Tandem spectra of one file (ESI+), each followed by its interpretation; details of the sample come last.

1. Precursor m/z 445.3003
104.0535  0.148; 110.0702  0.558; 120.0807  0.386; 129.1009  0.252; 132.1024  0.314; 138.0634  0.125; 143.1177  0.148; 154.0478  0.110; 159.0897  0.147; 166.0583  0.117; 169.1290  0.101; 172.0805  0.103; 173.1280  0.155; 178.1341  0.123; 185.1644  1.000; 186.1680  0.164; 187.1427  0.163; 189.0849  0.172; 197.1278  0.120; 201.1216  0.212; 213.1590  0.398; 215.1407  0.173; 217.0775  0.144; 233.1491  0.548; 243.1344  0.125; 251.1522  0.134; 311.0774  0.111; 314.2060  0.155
Small ions: 132.1024 C6H14NO2+, 120.0807 C8H10N+. RT 4.0 min.

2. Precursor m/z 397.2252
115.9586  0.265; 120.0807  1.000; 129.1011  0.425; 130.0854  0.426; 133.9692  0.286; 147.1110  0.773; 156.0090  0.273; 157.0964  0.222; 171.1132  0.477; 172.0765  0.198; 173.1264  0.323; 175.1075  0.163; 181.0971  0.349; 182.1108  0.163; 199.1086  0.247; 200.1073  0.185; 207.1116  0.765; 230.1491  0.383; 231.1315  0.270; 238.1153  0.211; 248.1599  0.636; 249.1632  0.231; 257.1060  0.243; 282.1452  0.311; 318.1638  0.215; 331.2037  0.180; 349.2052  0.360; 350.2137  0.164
Small ions: 147.1110 C6H15N2O2+, 120.0807 C8H10N+. RT 3.5 min.

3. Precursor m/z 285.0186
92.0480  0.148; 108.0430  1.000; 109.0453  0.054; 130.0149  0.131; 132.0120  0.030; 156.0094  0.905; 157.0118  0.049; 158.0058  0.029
[M+H]+ of C10H9ClN4O2S, probably Sulfachloropyridazine, Nc1ccc(S(=O)(=O)Nc2ccc(Cl)nn2)cc1. RT 3.6 min.
Structure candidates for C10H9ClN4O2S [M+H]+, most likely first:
Sulfachloropyridazine, Nc1ccc(S(=O)(=O)Nc2ccc(Cl)nn2)cc1: 0.78
Sulfaclozine, Nc1ccc(S(=O)(=O)Nc2cncc(Cl)n2)cc1: 0.04
none of these: 0.18
Peaks:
m/z 92.0480 C6H6N+ (piece *c1ccc(N)cc1)
m/z 130.0149 C4H5ClN3+ (piece *Nc1ccc(Cl)nn1)

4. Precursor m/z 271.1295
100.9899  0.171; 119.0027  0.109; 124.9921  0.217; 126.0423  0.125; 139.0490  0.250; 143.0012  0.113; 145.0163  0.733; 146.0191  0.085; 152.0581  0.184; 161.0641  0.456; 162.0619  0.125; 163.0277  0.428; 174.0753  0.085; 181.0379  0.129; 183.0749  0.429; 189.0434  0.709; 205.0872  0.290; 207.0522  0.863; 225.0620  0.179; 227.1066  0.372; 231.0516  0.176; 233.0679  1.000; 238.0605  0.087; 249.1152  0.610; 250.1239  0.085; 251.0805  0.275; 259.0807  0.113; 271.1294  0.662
Reads as calcium adduct ion (CaC9H24N2O3Na+). RT 3.7 min.

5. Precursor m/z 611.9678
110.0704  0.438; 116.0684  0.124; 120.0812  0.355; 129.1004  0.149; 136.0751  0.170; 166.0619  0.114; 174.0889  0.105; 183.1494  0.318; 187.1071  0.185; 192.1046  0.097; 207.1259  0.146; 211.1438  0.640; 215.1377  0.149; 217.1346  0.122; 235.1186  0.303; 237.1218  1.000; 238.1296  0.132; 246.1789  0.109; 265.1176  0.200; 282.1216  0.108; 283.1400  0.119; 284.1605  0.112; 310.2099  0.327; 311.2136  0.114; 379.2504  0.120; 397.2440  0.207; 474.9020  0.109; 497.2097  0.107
Small ions: 120.0812 C8H10N+. RT 4.2 min.

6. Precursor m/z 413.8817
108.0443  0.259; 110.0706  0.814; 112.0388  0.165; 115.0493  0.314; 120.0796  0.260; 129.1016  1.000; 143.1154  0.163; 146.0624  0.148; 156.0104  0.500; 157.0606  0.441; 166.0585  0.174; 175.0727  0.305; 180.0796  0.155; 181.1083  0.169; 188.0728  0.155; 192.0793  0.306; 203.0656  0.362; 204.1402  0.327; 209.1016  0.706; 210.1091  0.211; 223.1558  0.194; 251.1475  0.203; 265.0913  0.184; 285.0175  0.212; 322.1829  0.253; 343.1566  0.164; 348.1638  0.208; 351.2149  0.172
Small ions: 115.0493 C4H7N2O2+, 112.0388 C5H6NO2+. RT 3.5 min.

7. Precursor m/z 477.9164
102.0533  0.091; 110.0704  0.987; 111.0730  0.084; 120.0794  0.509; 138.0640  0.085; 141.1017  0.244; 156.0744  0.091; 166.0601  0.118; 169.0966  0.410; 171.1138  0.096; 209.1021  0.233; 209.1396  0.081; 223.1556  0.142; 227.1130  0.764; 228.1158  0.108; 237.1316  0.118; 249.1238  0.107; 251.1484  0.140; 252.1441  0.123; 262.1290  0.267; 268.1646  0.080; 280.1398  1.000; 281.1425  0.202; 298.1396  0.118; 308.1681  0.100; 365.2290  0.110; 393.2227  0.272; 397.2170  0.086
Small ions: 102.0533 C4H8NO2+. RT 4.0 min.

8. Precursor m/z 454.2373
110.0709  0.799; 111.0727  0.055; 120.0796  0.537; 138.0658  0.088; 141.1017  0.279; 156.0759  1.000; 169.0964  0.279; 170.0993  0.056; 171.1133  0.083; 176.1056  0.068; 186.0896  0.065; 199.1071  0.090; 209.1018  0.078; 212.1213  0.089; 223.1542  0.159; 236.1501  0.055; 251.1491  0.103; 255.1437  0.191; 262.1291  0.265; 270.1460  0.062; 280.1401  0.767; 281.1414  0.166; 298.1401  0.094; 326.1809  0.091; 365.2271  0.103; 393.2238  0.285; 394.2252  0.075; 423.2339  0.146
Ranked ion formulas (unconfirmed): C18H36N3O10+ (93% of fragment height). RT 3.8 min.

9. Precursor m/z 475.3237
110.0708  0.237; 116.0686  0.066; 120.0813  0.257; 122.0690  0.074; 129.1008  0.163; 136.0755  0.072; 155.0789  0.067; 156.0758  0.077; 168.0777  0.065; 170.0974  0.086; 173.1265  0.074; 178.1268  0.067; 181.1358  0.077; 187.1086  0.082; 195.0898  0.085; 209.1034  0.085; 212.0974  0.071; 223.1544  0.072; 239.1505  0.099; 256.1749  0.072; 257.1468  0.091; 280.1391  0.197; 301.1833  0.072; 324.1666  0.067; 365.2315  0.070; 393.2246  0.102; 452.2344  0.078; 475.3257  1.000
Best ion formula, uncertain: C24H44N4NaO4+. Another ion of the same compound would help confirm this. RT 3.8 min.
Peaks:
m/z 110.0708 C5H8N3+
m/z 120.0813 C8H10N+
m/z 122.0690 C4H9N3Na+
m/z 129.1008 C6H13N2O+
m/z 136.0755 C8H10NO+
m/z 155.0789 C5H12N2NaO2+
m/z 156.0758 C6H10N3O2+
m/z 168.0777 C10H11NNa+
m/z 173.1265 C8H17N2O2+
m/z 223.1544 C11H19N4O+
m/z 301.1833 C11H26N4NaO4+
m/z 475.3257 C24H44N4NaO4+ (precursor)

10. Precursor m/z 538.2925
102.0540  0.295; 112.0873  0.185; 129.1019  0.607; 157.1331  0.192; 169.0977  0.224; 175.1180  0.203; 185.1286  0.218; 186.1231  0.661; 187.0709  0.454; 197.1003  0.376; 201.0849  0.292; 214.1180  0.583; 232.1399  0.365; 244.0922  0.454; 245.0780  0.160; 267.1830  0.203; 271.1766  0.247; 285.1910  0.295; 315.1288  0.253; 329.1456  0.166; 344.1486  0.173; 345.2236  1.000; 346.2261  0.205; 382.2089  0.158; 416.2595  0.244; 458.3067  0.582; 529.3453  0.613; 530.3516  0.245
Small ions: 102.0540 C4H8NO2+. RT 4.2 min.

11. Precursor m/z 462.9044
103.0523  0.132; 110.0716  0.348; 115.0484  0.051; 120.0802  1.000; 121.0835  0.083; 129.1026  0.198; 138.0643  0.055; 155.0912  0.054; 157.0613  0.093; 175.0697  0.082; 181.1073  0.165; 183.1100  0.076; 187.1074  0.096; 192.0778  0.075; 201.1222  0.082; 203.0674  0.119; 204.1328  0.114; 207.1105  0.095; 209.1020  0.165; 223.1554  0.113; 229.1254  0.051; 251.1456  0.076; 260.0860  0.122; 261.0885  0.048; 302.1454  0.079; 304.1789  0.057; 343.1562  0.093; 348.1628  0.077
Small ions: 129.1026 C6H13N2O+, 120.0802 C8H10N+. RT 4.0 min.

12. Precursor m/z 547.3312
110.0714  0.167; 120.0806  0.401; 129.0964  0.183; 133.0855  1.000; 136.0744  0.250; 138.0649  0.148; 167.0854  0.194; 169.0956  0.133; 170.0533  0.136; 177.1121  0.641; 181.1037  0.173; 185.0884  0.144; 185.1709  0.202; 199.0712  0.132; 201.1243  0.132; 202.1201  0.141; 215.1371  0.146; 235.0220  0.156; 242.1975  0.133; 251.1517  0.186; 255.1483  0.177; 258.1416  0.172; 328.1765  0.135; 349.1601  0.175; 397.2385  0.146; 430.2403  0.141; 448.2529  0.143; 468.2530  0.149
Small ions: 120.0806 C8H10N+. RT 3.8 min.

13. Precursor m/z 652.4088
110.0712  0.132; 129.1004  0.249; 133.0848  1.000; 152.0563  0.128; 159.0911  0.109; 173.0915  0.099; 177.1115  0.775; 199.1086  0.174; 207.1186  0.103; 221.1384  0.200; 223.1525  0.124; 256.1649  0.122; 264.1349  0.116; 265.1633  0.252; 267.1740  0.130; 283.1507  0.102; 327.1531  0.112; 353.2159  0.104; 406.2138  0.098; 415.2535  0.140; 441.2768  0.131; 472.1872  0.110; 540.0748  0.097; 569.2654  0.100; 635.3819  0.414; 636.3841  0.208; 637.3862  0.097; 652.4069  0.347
[M+NH4]+ of C28H58O15, probably HO-PEG14-OH, OCCOCCOCCOCCOCCOCCOCCOCCOCCOCCOCCOCCOCCOCCO. RT 4.1 min.
Structure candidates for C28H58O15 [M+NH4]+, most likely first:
HO-PEG14-OH, OCCOCCOCCOCCOCCOCCOCCOCCOCCOCCOCCOCCOCCOCCO: 0.85
none of these: 0.15
Peaks:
m/z 133.0848 C6H13O3+ (piece *CCOCCOCCO)
m/z 177.1115 C8H17O4+ (piece *CCOCCOCCOCCO)
m/z 221.1384 C10H21O5+ (piece *CCOCCOCCOCCOCCO)
m/z 223.1525 C10H23O5+ (piece *CCOCCOCCOCCOCCO)
m/z 265.1633 C12H25O6+ (piece *CCOCCOCCOCCOCCOCCO)
m/z 267.1740 C19H23O+
m/z 283.1507 C15H23O5+
m/z 353.2159 C16H33O8+ (piece *CCOCCOCCOCCOCCOCCOCCOCCO)
m/z 415.2535 C18H39O10+ (piece *OCCOCCOCCOCCOCCOCCOCCOCCOCCO)
m/z 635.3819 C28H59O15+
m/z 652.4069 C28H62NO15+ (precursor)

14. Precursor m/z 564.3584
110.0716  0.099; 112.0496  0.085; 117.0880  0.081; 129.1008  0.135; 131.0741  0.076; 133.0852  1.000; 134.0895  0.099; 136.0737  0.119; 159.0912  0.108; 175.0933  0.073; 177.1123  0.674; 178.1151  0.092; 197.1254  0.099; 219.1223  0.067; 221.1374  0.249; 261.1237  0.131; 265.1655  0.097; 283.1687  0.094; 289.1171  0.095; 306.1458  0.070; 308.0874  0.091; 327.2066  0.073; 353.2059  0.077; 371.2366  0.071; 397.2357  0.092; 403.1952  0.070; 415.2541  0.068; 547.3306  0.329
[M+NH4]+ of C24H50O13, probably dodecaethylene glycol, OCCOCCOCCOCCOCCOCCOCCOCCOCCOCCOCCOCCO. RT 3.8 min.
Structure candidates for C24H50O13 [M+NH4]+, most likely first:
dodecaethylene glycol, OCCOCCOCCOCCOCCOCCOCCOCCOCCOCCOCCOCCO: 0.81
none of these: 0.19
Peaks:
m/z 133.0852 C6H13O3+ (piece *CCOCCOCCO)
m/z 177.1123 C8H17O4+ (piece *CCOCCOCCOCCO)
m/z 219.1223 C10H19O5+
m/z 221.1374 C10H21O5+ (piece *CCOCCOCCOCCOCCO)
m/z 265.1655 C12H25O6+ (piece *CCOCCOCCOCCOCCOCCO)
m/z 283.1687 C19H23O2+
m/z 415.2541 C18H39O10+ (piece *OCCOCCOCCOCCOCCOCCOCCOCCOCCO)
m/z 547.3306 C24H51O13+

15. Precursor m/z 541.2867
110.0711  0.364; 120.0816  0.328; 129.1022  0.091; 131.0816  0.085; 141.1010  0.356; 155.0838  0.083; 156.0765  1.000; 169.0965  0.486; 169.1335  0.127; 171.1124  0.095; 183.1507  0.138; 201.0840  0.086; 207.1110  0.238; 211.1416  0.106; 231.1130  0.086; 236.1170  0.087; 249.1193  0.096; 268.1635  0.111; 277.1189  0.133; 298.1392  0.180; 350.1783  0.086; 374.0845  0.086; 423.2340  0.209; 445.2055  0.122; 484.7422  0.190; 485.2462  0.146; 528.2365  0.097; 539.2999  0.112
Small ions: 120.0816 C8H10N+. RT 3.9 min.

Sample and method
Organism or sample type: Homo sapiens
Instrument: maXis
Material: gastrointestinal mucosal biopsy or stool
Method: aqueous extract, maXis
Dataset: Human dataset
Tags: Human, Gastrointestinal tract
Repository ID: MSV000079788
